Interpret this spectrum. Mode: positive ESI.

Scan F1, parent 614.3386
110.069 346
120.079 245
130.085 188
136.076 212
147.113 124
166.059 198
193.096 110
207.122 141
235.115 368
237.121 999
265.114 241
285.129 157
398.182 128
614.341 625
Low-mass fragments fit 130.085 C6H12NO2+, 120.079 C8H10N+. tR 3.3 min.

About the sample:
Source: Homo sapiens
MS platform: impact
Clinical group: inflammatory bowel disease
Material: intestinal biopsy
Tags: IBD, Biopsy, GNPS, metabolomics
Accession: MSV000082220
